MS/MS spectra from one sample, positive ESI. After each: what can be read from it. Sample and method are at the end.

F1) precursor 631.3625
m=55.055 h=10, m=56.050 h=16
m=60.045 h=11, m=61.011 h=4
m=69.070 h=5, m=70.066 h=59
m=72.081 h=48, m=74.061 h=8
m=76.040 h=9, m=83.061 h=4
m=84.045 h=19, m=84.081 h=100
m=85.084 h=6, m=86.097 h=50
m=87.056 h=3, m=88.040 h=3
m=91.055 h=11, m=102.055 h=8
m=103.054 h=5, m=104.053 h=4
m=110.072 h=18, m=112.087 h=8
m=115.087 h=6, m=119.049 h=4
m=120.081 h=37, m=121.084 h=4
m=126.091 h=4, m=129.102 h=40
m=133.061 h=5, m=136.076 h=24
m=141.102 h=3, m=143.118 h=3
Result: Small ions: 120.081 C8H10N+, 115.087 C5H11N2O+, 112.087 C5H10N3+, 110.072 C5H8N3+, 102.055 C4H8NO2+, 91.055 C7H7+, 86.097 C5H12N+, 84.081 C5H10N+, 84.045 C4H6NO+, 76.040 C2H6NO2+, 74.061 C3H8NO+, 72.081 C4H10N+, 70.066 C4H8N+, 60.045 C2H6NO+, 56.050 C3H6N+, 55.055 C4H7+. Commonly read as 120.081 (phenylalanine immonium), 110.072 (histidine immonium), 86.097 (leucine or isoleucine immonium), though other structures fit. It comes off at 144 s.

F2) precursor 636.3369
m=55.055 h=13 C4H7+, m=56.050 h=19 C3H6N+
m=60.045 h=11 C2H6NO+, m=70.066 h=92 C4H8N+
m=71.069 h=4, m=72.081 h=59 C4H10N+
m=74.061 h=18 C3H8NO+, m=83.061 h=18 C4H7N2+
m=84.045 h=17 C4H6NO+, m=84.081 h=75 C5H10N+
m=85.085 h=4, m=86.097 h=95 C5H12N+
m=87.056 h=7 C3H7N2O+, m=87.100 h=5
m=91.055 h=14 C7H7+, m=93.045 h=11 C5H5N2+
m=95.061 h=5 C5H7N2+, m=101.071 h=4
m=102.055 h=7 C4H8NO2+, m=103.054 h=8 C8H7+
m=110.071 h=100 C5H8N3+, m=111.075 h=5
m=119.049 h=6 C8H7O+, m=120.081 h=52 C8H10N+
m=121.084 h=4, m=122.071 h=5 C6H8N3+
m=129.102 h=39 C6H13N2O+, m=130.065 h=4 C9H8N+
m=131.081 h=7 C5H11N2O2+, m=136.076 h=27 C8H10NO+
m=141.102 h=5 C7H13N2O+, m=155.081 h=4 C7H11N2O2+
m=159.091 h=6 C10H11N2+, m=167.093 h=4
m=185.165 h=6 C10H21N2O+, m=195.088 h=6 C8H11N4O2+
Result: Best ion formula, uncertain: C34H46N5O7+. The call may need more than this one scan. Confidence 0.62. It comes off at 146 s.

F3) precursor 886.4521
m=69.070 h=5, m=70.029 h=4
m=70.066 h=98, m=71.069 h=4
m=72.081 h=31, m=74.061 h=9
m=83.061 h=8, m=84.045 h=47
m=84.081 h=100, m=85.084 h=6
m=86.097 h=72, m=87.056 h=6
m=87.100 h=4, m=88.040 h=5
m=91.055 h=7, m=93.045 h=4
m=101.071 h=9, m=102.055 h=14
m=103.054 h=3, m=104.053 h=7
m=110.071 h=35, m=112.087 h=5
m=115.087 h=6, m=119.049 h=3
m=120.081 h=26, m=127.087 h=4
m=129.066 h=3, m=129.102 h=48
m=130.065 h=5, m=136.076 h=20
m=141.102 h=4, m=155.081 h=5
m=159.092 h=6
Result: Small ions: 159.092 C10H11N2+, 130.065 C9H8N+, 120.081 C8H10N+, 115.087 C5H11N2O+, 112.087 C5H10N3+, 110.071 C5H8N3+, 102.055 C4H8NO2+, 101.071 C4H9N2O+, 91.055 C7H7+, 88.040 C3H6NO2+, 87.056 C3H7N2O+, 86.097 C5H12N+, 84.081 C5H10N+, 84.045 C4H6NO+, 83.061 C4H7N2+, 74.061 C3H8NO+, 72.081 C4H10N+, 70.066 C4H8N+. Commonly read as 120.081 (phenylalanine immonium), 110.071 (histidine immonium), 86.097 (leucine or isoleucine immonium), though other structures fit. It comes off at 147 s.

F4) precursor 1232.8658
m=85.085 h=10, m=86.097 h=83 C5H12N+
m=91.055 h=22 C7H7+, m=93.045 h=14 C5H5N2+
m=95.061 h=8 C5H7N2+, m=101.071 h=11 C4H9N2O+
m=102.055 h=14 C4H8NO2+, m=103.054 h=17 C8H7+
m=110.072 h=94 C5H8N3+, m=112.087 h=9 C5H10N3+
m=115.087 h=11 C5H11N2O+, m=119.049 h=6 C8H7O+
m=120.081 h=100 C8H10N+, m=121.084 h=9
m=129.066 h=6 C5H9N2O2+, m=129.102 h=87 C6H13N2O+
m=130.065 h=7 C9H8N+, m=130.106 h=5
m=136.076 h=34 C8H10NO+, m=139.087 h=7 C7H11N2O+
m=141.066 h=5 C6H9N2O2+, m=141.102 h=9 C7H13N2O+
m=152.143 h=5 C10H18N+, m=155.082 h=6 C7H11N2O2+
m=159.092 h=8 C10H11N2+, m=167.081 h=6 C8H11N2O2+
m=181.061 h=6 C8H9N2O3+, m=183.112 h=5
m=183.149 h=5 C10H19N2O+, m=185.092 h=5
m=195.113 h=5 C10H15N2O2+, m=199.107 h=5
m=201.123 h=5 C9H17N2O3+, m=226.118 h=7 C10H16N3O3+
m=240.133 h=5, m=284.124 h=5
Result: Best ion formula, uncertain: C62H114N13O12+. Confidence 0.71. It comes off at 147 s.

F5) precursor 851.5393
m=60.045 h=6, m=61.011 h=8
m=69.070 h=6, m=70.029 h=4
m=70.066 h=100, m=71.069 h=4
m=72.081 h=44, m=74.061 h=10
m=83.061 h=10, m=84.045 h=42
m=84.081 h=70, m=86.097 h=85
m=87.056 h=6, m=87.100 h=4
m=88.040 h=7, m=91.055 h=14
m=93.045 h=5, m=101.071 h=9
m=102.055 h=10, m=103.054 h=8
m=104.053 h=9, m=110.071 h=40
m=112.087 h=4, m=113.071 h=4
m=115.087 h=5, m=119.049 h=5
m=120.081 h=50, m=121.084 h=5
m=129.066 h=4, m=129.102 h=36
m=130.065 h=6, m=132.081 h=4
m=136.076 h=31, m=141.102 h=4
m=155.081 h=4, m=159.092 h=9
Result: Small ions: 159.092 C10H11N2+, 130.065 C9H8N+, 120.081 C8H10N+, 115.087 C5H11N2O+, 110.071 C5H8N3+, 103.054 C8H7+, 102.055 C4H8NO2+, 101.071 C4H9N2O+, 91.055 C7H7+, 88.040 C3H6NO2+, 87.056 C3H7N2O+, 86.097 C5H12N+, 84.081 C5H10N+, 84.045 C4H6NO+, 83.061 C4H7N2+, 74.061 C3H8NO+, 72.081 C4H10N+, 70.066 C4H8N+, 69.070 C5H9+, 60.045 C2H6NO+. Commonly read as 120.081 (phenylalanine immonium), 110.071 (histidine immonium), 86.097 (leucine or isoleucine immonium), though other structures fit. It comes off at 152 s.

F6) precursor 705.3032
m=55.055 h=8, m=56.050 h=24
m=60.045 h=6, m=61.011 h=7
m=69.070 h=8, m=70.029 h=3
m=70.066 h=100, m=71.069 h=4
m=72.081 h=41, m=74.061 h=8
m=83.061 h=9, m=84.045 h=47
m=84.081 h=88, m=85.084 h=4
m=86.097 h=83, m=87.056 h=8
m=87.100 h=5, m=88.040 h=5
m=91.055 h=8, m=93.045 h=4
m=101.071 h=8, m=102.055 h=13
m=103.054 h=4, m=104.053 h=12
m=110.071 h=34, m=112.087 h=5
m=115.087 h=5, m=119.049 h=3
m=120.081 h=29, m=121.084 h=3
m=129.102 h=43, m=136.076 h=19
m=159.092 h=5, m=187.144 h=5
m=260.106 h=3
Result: Small ions: 159.092 C10H11N2+, 120.081 C8H10N+, 110.071 C5H8N3+, 102.055 C4H8NO2+, 101.071 C4H9N2O+, 91.055 C7H7+, 87.056 C3H7N2O+, 86.097 C5H12N+, 84.081 C5H10N+, 84.045 C4H6NO+, 83.061 C4H7N2+, 74.061 C3H8NO+, 72.081 C4H10N+, 70.066 C4H8N+, 69.070 C5H9+, 60.045 C2H6NO+, 56.050 C3H6N+, 55.055 C4H7+. Commonly read as 120.081 (phenylalanine immonium), 110.071 (histidine immonium), 86.097 (leucine or isoleucine immonium), though other structures fit. It comes off at 153 s.

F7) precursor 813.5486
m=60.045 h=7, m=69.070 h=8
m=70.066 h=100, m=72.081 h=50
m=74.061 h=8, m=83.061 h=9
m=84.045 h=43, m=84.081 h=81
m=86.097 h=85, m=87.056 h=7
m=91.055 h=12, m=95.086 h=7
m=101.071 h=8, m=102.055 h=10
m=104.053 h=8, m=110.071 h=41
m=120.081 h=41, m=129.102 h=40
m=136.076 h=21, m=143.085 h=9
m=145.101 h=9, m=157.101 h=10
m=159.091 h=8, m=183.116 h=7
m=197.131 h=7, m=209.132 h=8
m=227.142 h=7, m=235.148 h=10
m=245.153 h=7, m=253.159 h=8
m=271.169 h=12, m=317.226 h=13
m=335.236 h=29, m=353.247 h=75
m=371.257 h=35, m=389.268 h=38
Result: Small ions: 159.091 C10H11N2+, 157.101 C12H13+, 145.101 C11H13+, 143.085 C11H11+, 120.081 C8H10N+, 110.071 C5H8N3+, 102.055 C4H8NO2+, 101.071 C4H9N2O+, 95.086 C7H11+, 91.055 C7H7+, 87.056 C3H7N2O+, 86.097 C5H12N+, 84.081 C5H10N+, 84.045 C4H6NO+, 83.061 C4H7N2+, 74.061 C3H8NO+, 72.081 C4H10N+, 70.066 C4H8N+, 69.070 C5H9+, 60.045 C2H6NO+. Commonly read as 120.081 (phenylalanine immonium), 110.071 (histidine immonium), 86.097 (leucine or isoleucine immonium), though other structures fit. It comes off at 157 s.

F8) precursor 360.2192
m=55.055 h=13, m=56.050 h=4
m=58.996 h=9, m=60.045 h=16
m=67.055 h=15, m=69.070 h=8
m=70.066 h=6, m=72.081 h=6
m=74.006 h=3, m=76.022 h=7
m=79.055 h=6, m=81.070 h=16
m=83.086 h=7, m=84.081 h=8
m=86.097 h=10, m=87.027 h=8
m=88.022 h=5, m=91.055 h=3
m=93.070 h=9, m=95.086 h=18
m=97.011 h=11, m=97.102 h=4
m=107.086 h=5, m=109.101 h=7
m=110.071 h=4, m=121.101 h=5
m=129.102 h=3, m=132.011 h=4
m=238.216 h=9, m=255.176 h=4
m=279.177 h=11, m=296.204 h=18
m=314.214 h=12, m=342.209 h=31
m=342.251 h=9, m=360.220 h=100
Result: Neutral losses: H2O to 342.209, CH2O2 + H2O to 296.204. Candidate ion formulas, none certain: C18H34NO4S+ 0.81. The first would be C18H33NO4S as [M+H]+. Under C18H34NO4S+: peaks explained: 342.209 C18H32NO3S+, 296.204 C17H30NOS+, 238.216 C15H28NO+, 132.011 C4H6NO2S+, 121.101 C9H13+, 109.101 C8H13+, 107.086 C8H11+, 97.102 C7H13+, 97.011 C5H5S+, 95.086 C7H11+, 93.070 C7H9+, 91.055 C7H7+, 88.022 C3H6NS+, 87.027 C4H7S+, 86.097 C5H12N+, 84.081 C5H10N+, 83.086 C6H11+, 81.070 C6H9+, 79.055 C6H7+, 76.022 C2H6NS+, 74.006 C2H4NS+, 72.081 C4H10N+, 70.066 C4H8N+, 69.070 C5H9+, 67.055 C5H7+, 60.045 C2H6NO+, 58.996 C2H3S+, 56.050 C3H6N+, 55.055 C4H7+. It comes off at 159 s.

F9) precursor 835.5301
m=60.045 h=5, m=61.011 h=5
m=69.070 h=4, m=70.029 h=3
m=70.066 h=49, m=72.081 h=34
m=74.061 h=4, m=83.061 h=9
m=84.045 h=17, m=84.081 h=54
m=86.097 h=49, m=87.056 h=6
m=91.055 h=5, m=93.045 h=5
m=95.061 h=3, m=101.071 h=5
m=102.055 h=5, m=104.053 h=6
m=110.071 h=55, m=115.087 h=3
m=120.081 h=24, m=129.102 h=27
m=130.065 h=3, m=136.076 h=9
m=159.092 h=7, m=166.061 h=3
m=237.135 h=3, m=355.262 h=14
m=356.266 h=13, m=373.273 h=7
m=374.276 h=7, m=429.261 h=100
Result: Small ions: 159.092 C10H11N2+, 120.081 C8H10N+, 110.071 C5H8N3+, 93.045 C5H5N2+, 91.055 C7H7+, 87.056 C3H7N2O+, 86.097 C5H12N+, 84.081 C5H10N+, 84.045 C4H6NO+, 83.061 C4H7N2+, 72.081 C4H10N+, 70.066 C4H8N+, 60.045 C2H6NO+. Commonly read as 120.081 (phenylalanine immonium), 110.071 (histidine immonium), 86.097 (leucine or isoleucine immonium), though other structures fit. It comes off at 159 s.

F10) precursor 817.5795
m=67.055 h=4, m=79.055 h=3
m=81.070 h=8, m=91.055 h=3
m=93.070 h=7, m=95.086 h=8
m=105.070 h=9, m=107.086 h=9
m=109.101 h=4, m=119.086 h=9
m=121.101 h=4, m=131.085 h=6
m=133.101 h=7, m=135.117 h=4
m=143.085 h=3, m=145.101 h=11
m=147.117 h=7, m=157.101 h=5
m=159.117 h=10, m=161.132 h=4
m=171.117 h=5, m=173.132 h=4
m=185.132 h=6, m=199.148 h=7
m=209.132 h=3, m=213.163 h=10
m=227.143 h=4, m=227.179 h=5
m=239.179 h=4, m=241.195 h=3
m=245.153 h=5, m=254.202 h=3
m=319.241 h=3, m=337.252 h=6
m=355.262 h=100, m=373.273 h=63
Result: The ion is C48H81O10+. It comes off at 160 s.

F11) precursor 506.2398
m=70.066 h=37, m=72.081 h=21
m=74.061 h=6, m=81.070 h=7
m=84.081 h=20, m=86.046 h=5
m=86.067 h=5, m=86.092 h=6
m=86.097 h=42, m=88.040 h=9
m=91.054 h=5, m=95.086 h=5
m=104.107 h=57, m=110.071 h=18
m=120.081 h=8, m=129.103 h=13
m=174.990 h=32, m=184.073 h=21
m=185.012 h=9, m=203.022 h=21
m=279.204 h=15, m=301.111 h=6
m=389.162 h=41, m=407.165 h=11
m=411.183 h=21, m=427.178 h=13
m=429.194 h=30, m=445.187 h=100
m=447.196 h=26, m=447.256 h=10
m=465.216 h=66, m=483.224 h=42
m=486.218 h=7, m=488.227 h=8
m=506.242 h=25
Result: Small ions: 129.103 C6H13N2O+, 120.081 C8H10N+, 110.071 C5H8N3+, 104.107 C5H14NO+, 95.086 C7H11+, 91.054 C7H7+, 88.040 C3H6NO2+, 86.097 C5H12N+, 84.081 C5H10N+, 81.070 C6H9+, 74.061 C3H8NO+, 72.081 C4H10N+, 70.066 C4H8N+. Commonly read as 110.071 (histidine immonium), 104.107 (choline), 84.081 (lysine or pipecolate immonium), though other structures fit. It comes off at 163 s.

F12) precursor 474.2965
m=60.081 h=10 C3H10N+, m=71.074 h=3
m=86.097 h=29 C5H12N+, m=104.107 h=100 C5H14NO+
m=125.000 h=15 C2H6O4P+, m=184.073 h=15 C5H15NO4P+
m=474.298 h=30 C24H45NO6P+ precursor
Result: Best ion formula, uncertain: C24H45NO6P+. Confidence 0.74. It comes off at 164 s.

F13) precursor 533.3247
m=55.055 h=9 C4H7+, m=70.066 h=24 C4H8N+
m=72.081 h=16 C4H10N+, m=81.070 h=13 C6H9+
m=84.081 h=16 C5H10N+, m=86.097 h=31 C5H12N+
m=91.055 h=7 C7H7+, m=93.070 h=7 C7H9+
m=105.070 h=11 C8H9+, m=107.086 h=10 C8H11+
m=110.071 h=8, m=119.086 h=9 C9H11+
m=121.101 h=7 C9H13+, m=126.022 h=58 C2H8NO3S+
m=129.102 h=7 C6H13N2O+, m=145.101 h=8 C11H13+
m=147.117 h=8 C11H15+, m=157.101 h=15 C12H13+
m=159.117 h=13 C12H15+, m=171.117 h=7 C13H15+
m=184.074 h=8, m=185.133 h=9 C14H17+
m=199.149 h=9 C15H19+, m=208.064 h=8
m=209.132 h=20, m=213.164 h=13 C16H21+
m=227.143 h=12 C16H19O+, m=319.241 h=18
m=337.252 h=27 C16H37N2O3S+ (C10H12O4 lost), m=413.179 h=7
m=415.194 h=11, m=433.205 h=8
m=462.267 h=100 C26H40NO4S+ (H9NO3 lost), m=479.266 h=11
m=480.278 h=44 C26H42NO5S+ (2 H2O + NH3 lost), m=498.290 h=23 C26H44NO6S+ (H2O + NH3 lost)
Result: [M+NH4]+ of C26H45NO7S; a weak lead is taurohyocholic acid, CC(CCC(=O)NCCS(=O)(=O)O)C1CCC2C3C(O)C(O)C4CC(O)CCC4(C)C3CCC12C or something close to it. Confidence 0.57. It comes off at 166 s.
Possible structures for C26H45NO7S [M+NH4]+ (probability): CC(CCC(=O)NCCS(=O)(=O)O)C1CCC2C3(O)CCC4CC(O)CCC4(C)C3CC(O)C12C, p=0.13; CC1CC(O)CC2CC(O)C3C(CC(O)C4(C)C(C(C)CCC(=O)NCCS(=O)(=O)O)CCC34)C12, p=0.05; taurohyocholic acid, CC(CCC(=O)NCCS(=O)(=O)O)C1CCC2C3C(O)C(O)C4CC(O)CCC4(C)C3CCC12C, p=0.04; CC(CCC(=O)NCCS(=O)(=O)O)C1CCC2(O)C3C(O)CC4CC(O)CCC4(C)C3CCC12C, p=0.03; other, p=0.75

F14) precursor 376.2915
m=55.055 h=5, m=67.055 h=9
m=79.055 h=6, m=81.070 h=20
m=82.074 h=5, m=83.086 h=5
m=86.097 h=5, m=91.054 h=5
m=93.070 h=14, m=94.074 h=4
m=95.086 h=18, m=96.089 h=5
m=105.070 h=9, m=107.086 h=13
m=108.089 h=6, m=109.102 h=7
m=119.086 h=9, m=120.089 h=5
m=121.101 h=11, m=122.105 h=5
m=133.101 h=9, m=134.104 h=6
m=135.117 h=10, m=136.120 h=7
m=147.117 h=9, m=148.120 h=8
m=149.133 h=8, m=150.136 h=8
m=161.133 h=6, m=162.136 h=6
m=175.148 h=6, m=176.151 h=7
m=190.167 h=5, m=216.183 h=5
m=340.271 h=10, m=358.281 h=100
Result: Small ions: 161.133 C12H17+, 149.133 C11H17+, 147.117 C11H15+, 135.117 C10H15+, 133.101 C10H13+, 121.101 C9H13+, 119.086 C9H11+, 109.102 C8H13+, 107.086 C8H11+, 105.070 C8H9+, 95.086 C7H11+, 93.070 C7H9+, 91.054 C7H7+, 86.097 C5H12N+, 83.086 C6H11+, 81.070 C6H9+, 79.055 C6H7+, 67.055 C5H7+. It comes off at 169 s.

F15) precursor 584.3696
m=60.081 h=12 C3H10N+, m=71.074 h=5
m=86.097 h=34 C5H12N+, m=98.984 h=3
m=104.107 h=100 C5H14NO+, m=125.000 h=16 C2H6O4P+
m=184.073 h=20 C5H15NO4P+, m=584.371 h=30 C31H55NO7P+ precursor
Result: Best ion formula, uncertain: C31H55NO7P+. Likely class: Glycerophospholipids. Confidence 0.78. It comes off at 172 s.

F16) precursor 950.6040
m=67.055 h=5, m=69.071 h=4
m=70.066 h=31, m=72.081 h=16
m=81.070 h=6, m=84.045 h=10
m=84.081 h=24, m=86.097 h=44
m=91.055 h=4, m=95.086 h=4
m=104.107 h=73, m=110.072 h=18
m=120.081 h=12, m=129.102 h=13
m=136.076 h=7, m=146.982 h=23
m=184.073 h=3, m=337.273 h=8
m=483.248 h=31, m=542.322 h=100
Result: Small ions: 136.076 C8H10NO+, 120.081 C8H10N+, 110.072 C5H8N3+, 104.107 C5H14NO+, 86.097 C5H12N+, 84.081 C5H10N+, 84.045 C4H6NO+, 81.070 C6H9+, 72.081 C4H10N+, 70.066 C4H8N+, 67.055 C5H7+. Commonly read as 110.072 (histidine immonium), 104.107 (choline), 84.081 (lysine or pipecolate immonium), though other structures fit. It comes off at 172 s.

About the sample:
Organism or sample type: Golden Syrian hamster
Acquired on: Q Exactive Plus
Treatment: no antibiotics
Material: gut
Health: infected with Leishmania donovani
Method: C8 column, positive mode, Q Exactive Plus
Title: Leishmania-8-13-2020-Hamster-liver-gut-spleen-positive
